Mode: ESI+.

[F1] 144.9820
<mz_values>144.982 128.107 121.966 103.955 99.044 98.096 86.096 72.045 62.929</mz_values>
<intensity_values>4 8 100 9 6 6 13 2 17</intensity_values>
Likely inorganic or metal-containing ion. Retention 8.1 min.

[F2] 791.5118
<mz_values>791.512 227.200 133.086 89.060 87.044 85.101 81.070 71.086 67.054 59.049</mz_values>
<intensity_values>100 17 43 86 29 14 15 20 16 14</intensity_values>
Ion formula probably C39H76NaO14+. This ion alone may not settle the call. Retention 8.2 min.
Peak formulas, by exact mass: 59.049 C3H7O+ | 67.054 C5H7+ | 71.086 C5H11+ | 81.070 C6H9+ | 85.101 C6H13+ | 87.044 C4H7O2+ | 89.060 C4H9O2+ | 227.200 C14H27O2+ | 791.512 C39H76NaO14+ precursor

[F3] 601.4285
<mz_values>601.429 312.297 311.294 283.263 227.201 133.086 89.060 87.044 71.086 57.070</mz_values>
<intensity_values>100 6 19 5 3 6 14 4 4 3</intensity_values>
Ion formula probably C31H62NaO9+. This ion alone may not settle the call. Retention 8.2 min.
Peak formulas, by exact mass: 57.070 C4H9+ | 71.086 C5H11+ | 87.044 C4H7O2+ | 227.201 C14H27O2+ | 283.263 C18H35O2+ | 311.294 C20H39O2+ | 601.429 C31H62NaO9+ precursor

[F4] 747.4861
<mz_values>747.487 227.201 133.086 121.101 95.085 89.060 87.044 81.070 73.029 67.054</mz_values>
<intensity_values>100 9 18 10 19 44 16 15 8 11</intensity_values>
Ion formula probably C37H72NaO13+. This ion alone may not settle the call. Retention 8.2 min.
Peak formulas, by exact mass: 67.054 C5H7+ | 73.029 C3H5O2+ | 81.070 C6H9+ | 87.044 C4H7O2+ | 89.060 C4H9O2+ | 95.085 C7H11+ | 121.101 C9H13+ | 227.201 C14H27O2+ | 747.487 C37H72NaO13+ precursor

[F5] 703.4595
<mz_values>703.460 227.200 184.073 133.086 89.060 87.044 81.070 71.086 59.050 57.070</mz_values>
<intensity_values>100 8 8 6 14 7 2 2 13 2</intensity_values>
Ranked ion formulas (unconfirmed): C37H67O12+ (94% of fragment height). Fragments with one fitting formula: 89.060 C4H9O2+, 87.044 C4H7O2+, 81.070 C6H9+, 71.086 C5H11+, 59.050 C3H7O+, 57.070 C4H9+. Commonly read as 89.060 (polyethylene glycol unit), though other structures fit. Retention 8.2 min.

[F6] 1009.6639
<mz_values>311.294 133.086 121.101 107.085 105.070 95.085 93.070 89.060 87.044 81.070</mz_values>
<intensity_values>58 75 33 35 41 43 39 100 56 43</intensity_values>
Fragments with one fitting formula: 121.101 C9H13+, 107.085 C8H11+, 105.070 C8H9+, 95.085 C7H11+, 93.070 C7H9+, 89.060 C4H9O2+, 87.044 C4H7O2+, 81.070 C6H9+. Commonly read as 89.060 (polyethylene glycol unit), though other structures fit. Retention 8.2 min.

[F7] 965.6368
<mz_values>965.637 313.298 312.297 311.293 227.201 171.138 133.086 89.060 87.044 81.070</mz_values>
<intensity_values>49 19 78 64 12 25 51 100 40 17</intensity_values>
Fragments with one fitting formula: 171.138 C10H19O2+, 89.060 C4H9O2+, 87.044 C4H7O2+, 81.070 C6H9+. Commonly read as 89.060 (polyethylene glycol unit), though other structures fit. Retention 8.3 min.

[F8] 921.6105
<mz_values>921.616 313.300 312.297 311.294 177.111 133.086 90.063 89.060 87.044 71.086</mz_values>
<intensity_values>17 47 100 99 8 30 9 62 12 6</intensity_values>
C46H90NaO16+; most likely C46H90O16 as [M+Na]+. No structure assigned. This ion alone may not settle the call. Retention 8.3 min.
Peak formulas, by exact mass: 71.086 C5H11+ | 87.044 C4H7O2+ | 89.060 C4H9O2+ | 177.111 C8H17O4+ | 311.294 C20H39O2+ | 921.616 C46H90NaO16+ precursor

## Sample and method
Source: Homo sapiens
MS platform: Q Exactive
Study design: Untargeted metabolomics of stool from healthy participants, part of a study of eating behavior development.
Extract: ethanol-water (9:1)
Clinical group: healthy
Method: C18 RP-UHPLC, Q Exactive, positive mode
Material: stool
Data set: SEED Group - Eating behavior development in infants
